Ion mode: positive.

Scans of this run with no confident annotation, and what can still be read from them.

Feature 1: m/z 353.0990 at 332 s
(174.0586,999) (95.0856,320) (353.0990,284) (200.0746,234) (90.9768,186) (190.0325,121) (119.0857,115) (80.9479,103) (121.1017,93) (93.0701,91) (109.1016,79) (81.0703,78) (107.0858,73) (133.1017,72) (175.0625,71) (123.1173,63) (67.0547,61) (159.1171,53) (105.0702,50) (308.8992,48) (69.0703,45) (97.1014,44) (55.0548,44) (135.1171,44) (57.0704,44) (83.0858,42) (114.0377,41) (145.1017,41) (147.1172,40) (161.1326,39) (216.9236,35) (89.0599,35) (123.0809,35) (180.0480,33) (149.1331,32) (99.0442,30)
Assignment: Best ion formula, uncertain: C16H21N2O3S2+. Confidence 0.55.
Structure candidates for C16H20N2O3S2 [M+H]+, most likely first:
CCOC(=O)C1CSC(C2CSC(c3ccccc3O)=N2)N1C, p=0.14
none of these, p=0.86
Assigned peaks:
353.0990: C16H21N2O3S2+ precursor
200.0746: C9H14NO2S+
190.0325: C10H8NOS+
174.0586: C7H12NO2S+
159.1171: C12H15+
147.1172: C11H15+
145.1017: C11H13+
135.1171: C10H15+
133.1017: C10H13+
123.1173: C9H15+
121.1017: C9H13+
119.0857: C9H11+
114.0377: C5H8NS+
109.1016: C8H13+
107.0858: C8H11+
105.0702: C8H9+
97.1014: C7H13+
95.0856: C7H11+
93.0701: C7H9+
83.0858: C6H11+
81.0703: C6H9+
69.0703: C5H9+
67.0547: C5H7+
57.0704: C4H9+
55.0548: C4H7+

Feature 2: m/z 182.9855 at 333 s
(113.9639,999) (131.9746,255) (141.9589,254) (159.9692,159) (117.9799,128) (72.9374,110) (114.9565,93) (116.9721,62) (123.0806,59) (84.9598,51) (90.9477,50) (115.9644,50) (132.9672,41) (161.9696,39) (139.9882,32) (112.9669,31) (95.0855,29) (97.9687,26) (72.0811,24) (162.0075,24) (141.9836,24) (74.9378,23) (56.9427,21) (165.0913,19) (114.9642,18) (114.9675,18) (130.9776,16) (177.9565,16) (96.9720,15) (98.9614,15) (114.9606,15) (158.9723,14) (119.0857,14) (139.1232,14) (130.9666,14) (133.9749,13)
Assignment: Reads as inorganic or metal-containing ion. Confidence 0.80.

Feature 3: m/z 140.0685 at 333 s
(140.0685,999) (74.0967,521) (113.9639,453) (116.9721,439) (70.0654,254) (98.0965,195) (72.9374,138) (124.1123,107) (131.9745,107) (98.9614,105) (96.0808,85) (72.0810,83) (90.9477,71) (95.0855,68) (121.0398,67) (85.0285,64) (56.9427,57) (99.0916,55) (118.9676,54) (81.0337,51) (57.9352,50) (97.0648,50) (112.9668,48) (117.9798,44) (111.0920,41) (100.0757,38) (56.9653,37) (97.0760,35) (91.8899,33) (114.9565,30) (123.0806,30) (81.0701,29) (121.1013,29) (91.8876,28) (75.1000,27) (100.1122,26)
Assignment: Low-mass fragments fit 100.0757 C5H10NO+, 72.0810 C4H10N+, 70.0654 C4H8N+. Formula: undetermined. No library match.

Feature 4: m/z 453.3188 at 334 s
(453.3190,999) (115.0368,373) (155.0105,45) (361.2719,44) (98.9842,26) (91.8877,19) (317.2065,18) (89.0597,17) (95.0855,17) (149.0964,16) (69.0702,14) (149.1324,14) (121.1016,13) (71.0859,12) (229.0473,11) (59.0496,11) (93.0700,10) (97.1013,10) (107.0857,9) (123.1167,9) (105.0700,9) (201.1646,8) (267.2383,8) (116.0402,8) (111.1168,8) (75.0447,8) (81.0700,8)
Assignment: Best ion formula, uncertain: C24H46NaO6+. Confidence 0.78.
Assigned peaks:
453.3190: C24H46NaO6+ precursor
361.2719: C21H38NaO3+
149.0964: C10H13O+
115.0368: C3H8NaO3+
95.0855: C7H11+

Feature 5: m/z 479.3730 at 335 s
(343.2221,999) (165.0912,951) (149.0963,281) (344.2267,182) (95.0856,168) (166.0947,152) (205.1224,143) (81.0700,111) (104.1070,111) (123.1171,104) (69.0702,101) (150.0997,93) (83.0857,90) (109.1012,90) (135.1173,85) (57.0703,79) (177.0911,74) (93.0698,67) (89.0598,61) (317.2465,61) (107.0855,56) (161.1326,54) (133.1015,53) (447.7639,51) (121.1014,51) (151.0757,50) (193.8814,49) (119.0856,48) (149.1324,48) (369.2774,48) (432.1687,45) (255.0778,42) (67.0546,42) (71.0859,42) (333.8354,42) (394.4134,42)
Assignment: Likely formula C29H50O5 ([M+H]+, ion C29H51O5+). Likely class: Prenol lipids. Confidence 0.94.
Structure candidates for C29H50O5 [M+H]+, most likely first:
Cc1c(C)c2c(c(C)c1O)CCC(C)(CCCC(C)CCCC(C)(O)CCC(O)C(C)(C)O)O2, p=0.28
Cc1c(C)c2c(c(C)c1O)CCC(C)(CCCC(CO)CCCC(CO)CCCC(C)CO)O2, p=0.08
CCC(O)C(O)CCC(C)(O)CCCC(C)CCCC1(C)CCc2c(C)c(O)c(C)c(C)c2O1, p=0.07
none of these, p=0.57
Assigned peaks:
205.1224: C13H17O2+
177.0911: C11H13O2+
165.0912: C10H13O2+
161.1326: C12H17+
151.0757: C9H11O2+
149.1324: C11H17+
149.0963: C10H13O+
135.1173: C10H15+
133.1015: C10H13+
123.1171: C9H15+
121.1014: C9H13+
119.0856: C9H11+
109.1012: C8H13+
107.0855: C8H11+
95.0856: C7H11+
93.0698: C7H9+
83.0857: C6H11+
81.0700: C6H9+
71.0859: C5H11+
69.0702: C5H9+
67.0546: C5H7+
57.0703: C4H9+

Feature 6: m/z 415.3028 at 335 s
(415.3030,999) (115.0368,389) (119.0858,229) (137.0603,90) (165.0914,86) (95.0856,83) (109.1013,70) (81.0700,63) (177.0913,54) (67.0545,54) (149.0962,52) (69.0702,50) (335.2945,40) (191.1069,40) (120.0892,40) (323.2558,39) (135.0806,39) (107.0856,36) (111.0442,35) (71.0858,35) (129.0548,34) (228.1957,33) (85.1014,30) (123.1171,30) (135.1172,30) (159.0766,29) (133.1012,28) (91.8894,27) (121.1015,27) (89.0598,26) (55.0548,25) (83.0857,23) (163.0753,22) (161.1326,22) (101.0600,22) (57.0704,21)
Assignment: Low-mass fragments fit 165.0914 C10H13O2+, 161.1326 C12H17+, 159.0766 C6H11N2O3+, 149.0962 C10H13O+, 137.0603 C8H9O2+, 135.1172 C10H15+, 135.0806 C9H11O+, 133.1012 C10H13+, 129.0548 C6H9O3+, 123.1171 C9H15+, 121.1015 C9H13+, 119.0858 C9H11+, 111.0442 C6H7O2+, 109.1013 C8H13+, 107.0856 C8H11+, 101.0600 C5H9O2+, 95.0856 C7H11+, 89.0598 C4H9O2+, 85.1014 C6H13+, 83.0857 C6H11+, 81.0700 C6H9+, 71.0858 C5H11+, 69.0702 C5H9+, 67.0545 C5H7+, 57.0704 C4H9+, 55.0548 C4H7+. Tentative formulas, best first: C19H39N6O4+ (score 0.28, explains 96%). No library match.

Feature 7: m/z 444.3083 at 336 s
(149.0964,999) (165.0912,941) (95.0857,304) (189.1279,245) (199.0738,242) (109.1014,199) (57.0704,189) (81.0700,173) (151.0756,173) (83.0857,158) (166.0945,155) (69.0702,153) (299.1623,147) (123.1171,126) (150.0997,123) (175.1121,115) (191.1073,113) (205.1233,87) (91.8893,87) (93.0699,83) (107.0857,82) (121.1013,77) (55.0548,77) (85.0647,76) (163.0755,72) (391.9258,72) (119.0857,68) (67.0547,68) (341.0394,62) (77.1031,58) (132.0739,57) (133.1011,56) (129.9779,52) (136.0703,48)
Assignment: Likely formula C20H43O7P ([M+NH4]+, ion C20H47NO7P+). A better scan would help confirm this. Confidence 0.82.
Assigned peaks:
299.1623: C12H28O6P+
205.1233: C13H17O2+
199.0738: C6H16O5P+
191.1073: C12H15O2+
189.1279: C13H17O+
175.1121: C12H15O+
165.0912: C10H13O2+
163.0755: C10H11O2+
151.0756: C9H11O2+
149.0964: C10H13O+
133.1011: C10H13+
123.1171: C9H15+
121.1013: C9H13+
119.0857: C9H11+
109.1014: C8H13+
107.0857: C8H11+
95.0857: C7H11+
93.0699: C7H9+
85.0647: C5H9O+
83.0857: C6H11+
81.0700: C6H9+
69.0702: C5H9+
67.0547: C5H7+
57.0704: C4H9+
55.0548: C4H7+

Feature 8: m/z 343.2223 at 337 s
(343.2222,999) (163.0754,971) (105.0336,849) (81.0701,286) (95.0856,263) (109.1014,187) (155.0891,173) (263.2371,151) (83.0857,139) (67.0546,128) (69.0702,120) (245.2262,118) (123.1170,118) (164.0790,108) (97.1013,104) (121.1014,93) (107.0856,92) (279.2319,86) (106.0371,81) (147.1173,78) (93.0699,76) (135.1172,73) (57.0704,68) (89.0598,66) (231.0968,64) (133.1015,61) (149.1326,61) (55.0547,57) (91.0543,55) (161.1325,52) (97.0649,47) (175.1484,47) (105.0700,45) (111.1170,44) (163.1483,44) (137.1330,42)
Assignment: Low-mass fragments fit 161.1325 C12H17+, 149.1326 C11H17+, 147.1173 C11H15+, 135.1172 C10H15+, 133.1015 C10H13+, 123.1170 C9H15+, 121.1014 C9H13+, 109.1014 C8H13+, 107.0856 C8H11+, 97.1013 C7H13+, 95.0856 C7H11+, 93.0699 C7H9+, 91.0543 C7H7+, 89.0598 C4H9O2+, 83.0857 C6H11+, 81.0701 C6H9+, 69.0702 C5H9+, 67.0546 C5H7+, 57.0704 C4H9+, 55.0547 C4H7+. Tentative formulas, best first: C17H31N2O5+ (score 0.24, explains 83%). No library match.

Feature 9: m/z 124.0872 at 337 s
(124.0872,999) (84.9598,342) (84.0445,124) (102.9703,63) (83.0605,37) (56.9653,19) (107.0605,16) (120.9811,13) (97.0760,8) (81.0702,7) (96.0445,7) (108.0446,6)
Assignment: Best ion formula, uncertain: C6H10N3+. The call may need more than this one scan.

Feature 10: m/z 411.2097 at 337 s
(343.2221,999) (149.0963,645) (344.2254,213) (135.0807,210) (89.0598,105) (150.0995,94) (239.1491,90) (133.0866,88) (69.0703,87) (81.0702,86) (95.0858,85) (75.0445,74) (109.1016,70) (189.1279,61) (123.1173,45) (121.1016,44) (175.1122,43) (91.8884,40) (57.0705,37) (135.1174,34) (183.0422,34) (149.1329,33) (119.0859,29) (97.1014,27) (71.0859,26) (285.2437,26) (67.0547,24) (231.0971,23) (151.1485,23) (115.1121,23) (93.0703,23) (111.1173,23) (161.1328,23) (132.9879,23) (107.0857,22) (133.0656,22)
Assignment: Low-mass fragments fit 149.0963 C10H13O+, 135.0807 C9H11O+, 133.0866 C6H13O3+, 109.1016 C8H13+, 95.0858 C7H11+, 89.0598 C4H9O2+, 81.0702 C6H9+, 75.0445 C3H7O2+, 69.0703 C5H9+. Formula: undetermined. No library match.

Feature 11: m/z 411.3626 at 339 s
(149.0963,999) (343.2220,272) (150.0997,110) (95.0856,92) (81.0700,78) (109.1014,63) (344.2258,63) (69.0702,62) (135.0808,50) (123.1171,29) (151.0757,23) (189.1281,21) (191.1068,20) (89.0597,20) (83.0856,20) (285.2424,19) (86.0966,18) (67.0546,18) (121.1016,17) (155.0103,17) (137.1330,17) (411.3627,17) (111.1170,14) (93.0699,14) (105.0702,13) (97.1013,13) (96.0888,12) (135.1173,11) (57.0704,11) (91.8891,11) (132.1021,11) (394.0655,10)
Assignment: [M+H]+ of C29H46O; a weak lead is CC(C)=CCCC(C)CCCC(C)=CCCC1(C)CCc2cc(C)c(C)c(C)c2O1 or something close to it. Likely class: Prenol lipids. Confidence 0.51.
Structure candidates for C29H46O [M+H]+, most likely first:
CC(C)=CCCC(C)CCCC(C)=CCCC1(C)CCc2cc(C)c(C)c(C)c2O1, p=0.27
CC(C)=CCCC(C)=CCCC(C)CCCC1(C)CCc2c(C)cc(C)c(C)c2O1 (in silico), p=0.13
none of these, p=0.60
Assigned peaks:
411.3627: C29H47O+ precursor
149.0963: C10H13O+
135.0808: C9H11O+
109.1014: C8H13+
95.0856: C7H11+
81.0700: C6H9+
69.0702: C5H9+

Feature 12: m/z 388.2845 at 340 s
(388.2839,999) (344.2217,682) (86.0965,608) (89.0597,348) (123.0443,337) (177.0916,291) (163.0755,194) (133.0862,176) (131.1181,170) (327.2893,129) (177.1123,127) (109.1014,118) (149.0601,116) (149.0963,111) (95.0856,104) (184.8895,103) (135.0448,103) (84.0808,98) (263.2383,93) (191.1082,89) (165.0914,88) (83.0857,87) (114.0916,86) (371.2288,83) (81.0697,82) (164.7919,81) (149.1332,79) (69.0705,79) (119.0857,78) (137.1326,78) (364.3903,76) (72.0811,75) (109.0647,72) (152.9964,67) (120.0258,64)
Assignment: Best ion formula, uncertain: C24H38NO3+. Confidence 0.87.
Assigned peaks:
388.2839: C24H38NO3+ precursor
344.2217: C21H30NO3+
263.2383: C18H31O+
177.0916: C11H13O2+
165.0914: C10H13O2+
163.0755: C10H11O2+
149.1332: C11H17+
149.0963: C10H13O+
149.0601: C9H9O2+
137.1326: C10H17+
135.0448: C8H7O2+
123.0443: C7H7O2+
119.0857: C9H11+
114.0916: C6H12NO+
109.1014: C8H13+
109.0647: C7H9O+
95.0856: C7H11+
86.0965: C5H12N+
84.0808: C5H10N+
83.0857: C6H11+
81.0697: C6H9+
72.0811: C4H10N+
69.0705: C5H9+

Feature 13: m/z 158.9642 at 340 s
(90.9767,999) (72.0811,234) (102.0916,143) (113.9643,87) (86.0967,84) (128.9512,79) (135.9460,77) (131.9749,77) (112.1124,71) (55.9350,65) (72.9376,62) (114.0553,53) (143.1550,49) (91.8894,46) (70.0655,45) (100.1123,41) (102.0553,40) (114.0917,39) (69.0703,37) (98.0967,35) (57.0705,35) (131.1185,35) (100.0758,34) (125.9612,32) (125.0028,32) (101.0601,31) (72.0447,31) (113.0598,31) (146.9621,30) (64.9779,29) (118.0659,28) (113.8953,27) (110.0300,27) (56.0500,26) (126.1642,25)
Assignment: Formula: undetermined. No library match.

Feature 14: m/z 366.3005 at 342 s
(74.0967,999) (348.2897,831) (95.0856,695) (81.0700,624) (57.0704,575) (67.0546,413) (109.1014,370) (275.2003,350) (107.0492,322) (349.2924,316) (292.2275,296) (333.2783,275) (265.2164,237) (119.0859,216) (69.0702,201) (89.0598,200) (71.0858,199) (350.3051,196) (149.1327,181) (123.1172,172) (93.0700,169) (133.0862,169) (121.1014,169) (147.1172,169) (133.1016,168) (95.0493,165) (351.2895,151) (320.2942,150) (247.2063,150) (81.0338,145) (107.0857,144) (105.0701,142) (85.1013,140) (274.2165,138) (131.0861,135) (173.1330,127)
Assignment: A weak lead: FA 18:3;O2 amide of isobutylamine, C22H39NO3, [M+H]+. Confidence 0.75.
Assigned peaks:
348.2897: C22H38NO2+
292.2275: C18H30NO2+
265.2164: C17H29O2+
247.2063: C17H27O+
173.1330: C13H17+
149.1327: C11H17+
147.1172: C11H15+
133.1016: C10H13+
131.0861: C10H11+
123.1172: C9H15+
121.1014: C9H13+
119.0859: C9H11+
109.1014: C8H13+
107.0857: C8H11+
107.0492: C7H7O+
105.0701: C8H9+
95.0856: C7H11+
95.0493: C6H7O+
93.0700: C7H9+
85.1013: C6H13+
81.0700: C6H9+
81.0338: C5H5O+
74.0967: C4H12N+
71.0858: C5H11+
69.0702: C5H9+
67.0546: C5H7+
57.0704: C4H9+

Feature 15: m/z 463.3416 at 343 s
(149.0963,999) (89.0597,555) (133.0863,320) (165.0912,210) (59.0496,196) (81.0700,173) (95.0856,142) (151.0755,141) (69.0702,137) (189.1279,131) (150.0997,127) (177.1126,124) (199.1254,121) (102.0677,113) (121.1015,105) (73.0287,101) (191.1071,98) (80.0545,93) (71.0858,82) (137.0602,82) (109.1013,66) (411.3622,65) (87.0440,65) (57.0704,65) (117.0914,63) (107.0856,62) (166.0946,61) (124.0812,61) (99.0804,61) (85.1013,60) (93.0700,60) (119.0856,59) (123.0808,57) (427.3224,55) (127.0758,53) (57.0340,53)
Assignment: Best ion formula, uncertain: C28H47O5+. Confidence 0.77.
Assigned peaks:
427.3224: C28H43O3+
191.1071: C12H15O2+
189.1279: C13H17O+
165.0912: C10H13O2+
151.0755: C9H11O2+
149.0963: C10H13O+
137.0602: C8H9O2+
127.0758: C7H11O2+
123.0808: C8H11O+
121.1015: C9H13+
119.0856: C9H11+
117.0914: C6H13O2+
109.1013: C8H13+
107.0856: C8H11+
99.0804: C6H11O+
95.0856: C7H11+
93.0700: C7H9+
87.0440: C4H7O2+
85.1013: C6H13+
81.0700: C6H9+
73.0287: C3H5O2+
71.0858: C5H11+
69.0702: C5H9+
59.0496: C3H7O+
57.0704: C4H9+
57.0340: C3H5O+

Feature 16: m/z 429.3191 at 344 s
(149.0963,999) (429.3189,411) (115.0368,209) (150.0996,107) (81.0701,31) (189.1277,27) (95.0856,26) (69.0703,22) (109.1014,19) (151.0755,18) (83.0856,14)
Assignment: Likely formula C22H46O6 ([M+Na]+, ion C22H46NaO6+). Confidence 0.73.
Assigned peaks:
429.3189: C22H46NaO6+ precursor
149.0963: C10H13O+
115.0368: C3H8NaO3+
